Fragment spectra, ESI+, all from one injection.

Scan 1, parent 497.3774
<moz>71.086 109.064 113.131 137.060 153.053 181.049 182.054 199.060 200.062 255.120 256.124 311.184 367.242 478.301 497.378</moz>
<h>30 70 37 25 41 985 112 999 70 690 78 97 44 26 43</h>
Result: Ion formula probably C29H53O6+. This scan alone may not settle the call. RT = 15.5 min.
Assigned peaks: 109.064 C7H9O+; 153.053 C8H9O3+; 181.049 C9H9O4+; 199.060 C9H11O5+; 255.120 C13H19O5+; 311.184 C17H27O5+ loss of C12H26O; 497.378 C29H53O6+ (precursor)

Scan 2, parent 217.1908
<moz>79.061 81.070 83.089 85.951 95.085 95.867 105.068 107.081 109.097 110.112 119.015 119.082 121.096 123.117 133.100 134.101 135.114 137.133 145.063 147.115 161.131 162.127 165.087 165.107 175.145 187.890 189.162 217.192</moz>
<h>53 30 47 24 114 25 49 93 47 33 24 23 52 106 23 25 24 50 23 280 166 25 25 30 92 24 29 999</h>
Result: Low-mass fragments fit 137.133 C10H17+, 123.117 C9H15+. No formula scored well. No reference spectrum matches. RT = 16.8 min

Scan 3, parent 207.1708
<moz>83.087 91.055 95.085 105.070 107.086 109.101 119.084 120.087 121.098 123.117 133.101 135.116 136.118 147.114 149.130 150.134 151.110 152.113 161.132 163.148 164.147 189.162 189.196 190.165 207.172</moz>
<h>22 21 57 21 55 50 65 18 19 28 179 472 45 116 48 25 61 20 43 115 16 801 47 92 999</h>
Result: Formula candidates: C12H24NaO+ 0.15. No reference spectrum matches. RT = 17.0 min

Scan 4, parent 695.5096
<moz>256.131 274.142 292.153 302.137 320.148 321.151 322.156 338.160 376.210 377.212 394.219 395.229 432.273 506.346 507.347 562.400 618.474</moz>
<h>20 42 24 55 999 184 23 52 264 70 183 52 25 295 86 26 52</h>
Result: Formula candidates: C40H71O9+ 0.15. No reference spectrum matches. RT = 15.6 min

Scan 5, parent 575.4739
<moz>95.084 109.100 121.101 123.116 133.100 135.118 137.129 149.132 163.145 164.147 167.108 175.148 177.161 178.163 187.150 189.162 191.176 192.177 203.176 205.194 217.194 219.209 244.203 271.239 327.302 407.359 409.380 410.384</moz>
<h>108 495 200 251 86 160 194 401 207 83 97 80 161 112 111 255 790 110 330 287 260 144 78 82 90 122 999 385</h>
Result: Low-mass fragments fit 135.118 C10H15+. No formula scored well. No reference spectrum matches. RT = 17.2 min

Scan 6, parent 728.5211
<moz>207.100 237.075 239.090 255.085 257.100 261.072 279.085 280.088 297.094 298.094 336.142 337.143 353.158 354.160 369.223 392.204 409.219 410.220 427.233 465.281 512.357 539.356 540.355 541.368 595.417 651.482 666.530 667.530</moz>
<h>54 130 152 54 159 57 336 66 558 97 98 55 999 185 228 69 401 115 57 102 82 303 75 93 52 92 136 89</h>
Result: Formula candidates: C40H75NO8P+ 0.42. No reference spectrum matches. RT = 16.7 min

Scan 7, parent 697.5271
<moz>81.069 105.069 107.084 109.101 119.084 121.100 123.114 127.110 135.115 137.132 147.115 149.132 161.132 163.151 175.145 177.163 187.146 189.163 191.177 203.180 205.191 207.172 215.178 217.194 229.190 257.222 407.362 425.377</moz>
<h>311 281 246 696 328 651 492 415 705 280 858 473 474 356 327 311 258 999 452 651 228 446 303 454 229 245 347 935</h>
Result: Ion formula probably C39H73N2O8+. Another ion of the same compound would help confirm this. RT = 17.5 min.
Assigned peaks: 81.069 C6H9+; 105.069 C8H9+; 107.084 C8H11+; 109.101 C8H13+; 119.084 C9H11+; 121.100 C9H13+; 127.110 C8H15O+; 135.115 C10H15+; 137.132 C10H17+; 147.115 C11H15+; 149.132 C11H17+; 161.132 C12H17+; 175.145 C8H19N2O2+; 177.163 C13H21+; 189.163 C14H21+; 203.180 C15H23+; 205.191 C10H25N2O2+; 215.178 C16H23+; 217.194 C16H25+; 229.190 C12H25N2O2+; 257.222 C14H29N2O2+; 407.362 C25H47N2O2+; 425.377 C25H49N2O3+

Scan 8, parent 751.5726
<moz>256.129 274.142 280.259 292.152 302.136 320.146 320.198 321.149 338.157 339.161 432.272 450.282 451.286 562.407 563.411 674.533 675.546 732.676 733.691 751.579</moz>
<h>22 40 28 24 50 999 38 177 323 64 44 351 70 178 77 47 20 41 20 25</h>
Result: Formula candidates: C44H79O9+ 0.18. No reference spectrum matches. RT = 17.6 min

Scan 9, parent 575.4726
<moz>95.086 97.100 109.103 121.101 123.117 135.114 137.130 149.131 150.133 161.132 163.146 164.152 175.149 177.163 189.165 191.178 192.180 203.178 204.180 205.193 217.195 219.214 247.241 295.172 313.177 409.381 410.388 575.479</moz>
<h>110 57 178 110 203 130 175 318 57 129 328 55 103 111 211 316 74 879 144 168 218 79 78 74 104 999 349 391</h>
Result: Low-mass fragments fit 109.103 C8H13+, 97.100 C7H13+, 95.086 C7H11+. No formula scored well. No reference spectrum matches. RT = 15.6 min

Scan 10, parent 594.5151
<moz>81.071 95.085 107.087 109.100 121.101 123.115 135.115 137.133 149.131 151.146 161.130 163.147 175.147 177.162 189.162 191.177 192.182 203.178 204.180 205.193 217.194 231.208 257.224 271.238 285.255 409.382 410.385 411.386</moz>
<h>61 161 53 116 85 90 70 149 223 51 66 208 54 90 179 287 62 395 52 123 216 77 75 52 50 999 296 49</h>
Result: Low-mass fragments fit 137.133 C10H17+, 107.087 C8H11+, 81.071 C6H9+. No formula scored well. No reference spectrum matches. RT = 16.3 min

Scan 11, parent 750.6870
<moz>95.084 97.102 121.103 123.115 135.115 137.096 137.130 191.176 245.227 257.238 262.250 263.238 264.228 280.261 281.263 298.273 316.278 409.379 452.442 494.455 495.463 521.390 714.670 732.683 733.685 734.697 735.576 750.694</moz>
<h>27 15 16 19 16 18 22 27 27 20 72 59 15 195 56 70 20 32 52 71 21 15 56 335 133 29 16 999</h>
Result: Neutral losses: 2 H2O to 714.670. Formula candidates: C47H93NO3P+ 0.10. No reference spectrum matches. RT = 17.4 min

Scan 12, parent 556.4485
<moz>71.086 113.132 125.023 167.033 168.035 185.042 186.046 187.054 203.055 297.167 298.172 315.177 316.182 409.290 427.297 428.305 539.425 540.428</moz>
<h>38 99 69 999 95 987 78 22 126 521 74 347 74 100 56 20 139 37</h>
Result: Neutral losses: NH3 to 539.425. Low-mass fragments fit 113.132 C8H17+. No formula scored well. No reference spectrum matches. RT = 17.3 min

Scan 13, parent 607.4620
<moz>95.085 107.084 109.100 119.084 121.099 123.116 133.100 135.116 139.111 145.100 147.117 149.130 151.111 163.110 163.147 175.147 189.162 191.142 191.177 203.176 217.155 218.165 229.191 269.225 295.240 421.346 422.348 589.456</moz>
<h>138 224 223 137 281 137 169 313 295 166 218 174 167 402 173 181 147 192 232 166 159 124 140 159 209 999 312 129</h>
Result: No formula scored well. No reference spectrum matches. RT = 16.4 min

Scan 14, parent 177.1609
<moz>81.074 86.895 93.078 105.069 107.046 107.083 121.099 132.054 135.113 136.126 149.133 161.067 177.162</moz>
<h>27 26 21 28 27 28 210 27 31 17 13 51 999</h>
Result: Neutral losses: C3H6 to 135.113, C4H8 to 121.099. No formula scored well. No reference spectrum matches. RT = 15.4 min

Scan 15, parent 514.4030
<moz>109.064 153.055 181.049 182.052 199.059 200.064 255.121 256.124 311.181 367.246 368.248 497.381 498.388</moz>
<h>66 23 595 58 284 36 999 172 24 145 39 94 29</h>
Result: Ion C29H56NO6+, likely [M+NH4]+ of C29H52O6; structure open. Class: Fatty Acyls. RT = 15.4 min.
Assigned peaks: 109.064 C7H9O+; 181.049 C9H9O4+; 199.059 C9H11O5+; 255.121 C13H19O5+; 497.381 C29H53O6+ loss of NH3

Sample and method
Source: Euphorbia lathyris
Instrument: Maxis II q-TOF
Preparation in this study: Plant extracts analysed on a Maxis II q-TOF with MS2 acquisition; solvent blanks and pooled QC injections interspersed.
Material: stem
Study: Various plant parts
Repository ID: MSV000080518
